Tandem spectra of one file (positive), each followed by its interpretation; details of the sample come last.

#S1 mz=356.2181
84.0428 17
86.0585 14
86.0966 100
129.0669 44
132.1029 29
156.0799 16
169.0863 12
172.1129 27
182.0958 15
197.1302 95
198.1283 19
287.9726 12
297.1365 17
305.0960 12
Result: Best ion formula, uncertain: C17H30N3O5+. tR 176 s.

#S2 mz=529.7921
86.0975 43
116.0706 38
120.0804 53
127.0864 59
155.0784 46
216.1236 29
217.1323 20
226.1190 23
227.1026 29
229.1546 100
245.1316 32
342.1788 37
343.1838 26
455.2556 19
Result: By mass alone: 120.0804 C8H10N+, 116.0706 C5H10NO2+. Possible markers: 120.0804 (phenylalanine immonium). tR 176 s.

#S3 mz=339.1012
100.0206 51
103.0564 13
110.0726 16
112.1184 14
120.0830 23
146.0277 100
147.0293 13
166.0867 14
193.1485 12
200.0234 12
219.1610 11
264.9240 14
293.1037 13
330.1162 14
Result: Best ion formula, uncertain: C15H19N2O5S+. tR 177 s.

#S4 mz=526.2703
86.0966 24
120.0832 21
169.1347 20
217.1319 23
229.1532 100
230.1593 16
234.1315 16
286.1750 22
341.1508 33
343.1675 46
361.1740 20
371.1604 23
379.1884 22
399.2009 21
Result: By mass alone: 86.0966 C5H12N+. Possible markers: 86.0966 (leucine or isoleucine immonium). tR 179 s.

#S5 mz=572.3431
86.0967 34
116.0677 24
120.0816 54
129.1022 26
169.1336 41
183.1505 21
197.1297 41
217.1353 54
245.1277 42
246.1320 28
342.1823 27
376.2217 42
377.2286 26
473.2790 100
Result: Best ion formula, uncertain: C30H46N5O6+. (p = 0.55). tR 180 s.
Structure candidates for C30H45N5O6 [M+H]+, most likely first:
  CC(C)CC(NC(=O)C(Cc1ccccc1)NC(=O)C1CCCN1C(=O)C1CCCN1C(=O)C(N)C(C)C)C(=O)O: 0.06
  CCC(C)C(NC(=O)C(Cc1ccccc1)NC(=O)C1CCCN1C(=O)C1CCCN1)C(=O)NC(C(=O)O)C(C)C: 0.04
  other: 0.90
Peaks:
  376.2217 C20H30N3O4+
  342.1823 C19H24N3O3+
  245.1277 C14H17N2O2+
  169.1336 C9H17N2O+
  129.1022 C6H13N2O+
  120.0816 C8H10N+
  86.0967 C5H12N+

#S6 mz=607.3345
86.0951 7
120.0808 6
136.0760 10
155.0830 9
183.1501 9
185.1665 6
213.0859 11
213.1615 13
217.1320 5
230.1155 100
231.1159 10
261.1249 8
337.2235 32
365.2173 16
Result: By mass alone: 136.0760 C8H10NO+, 120.0808 C8H10N+. tR 184 s.

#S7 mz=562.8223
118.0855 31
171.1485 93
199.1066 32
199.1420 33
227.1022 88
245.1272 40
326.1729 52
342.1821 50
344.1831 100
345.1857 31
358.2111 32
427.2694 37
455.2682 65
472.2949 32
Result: By mass alone: 118.0855 C5H12NO2+. tR 184 s.

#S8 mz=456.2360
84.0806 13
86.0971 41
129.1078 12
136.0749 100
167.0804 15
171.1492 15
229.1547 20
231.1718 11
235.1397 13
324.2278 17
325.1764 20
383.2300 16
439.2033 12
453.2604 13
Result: By mass alone: 86.0971 C5H12N+, 84.0806 C5H10N+. Possible markers: 86.0971 (leucine or isoleucine immonium). tR 189 s.

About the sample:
Organism: Parabacteroides goldsteinii
Instrument: maXis
Sample: method: polar C18 reverse phase, positive ESI, maXis Q-ToF; medium: reinforced clostridial medium with bile salts; extract: methanol; strain: Parabacteroides goldsteinii CC87F; material: bacterial culture; time: 72 h anaerobic incubation
Title: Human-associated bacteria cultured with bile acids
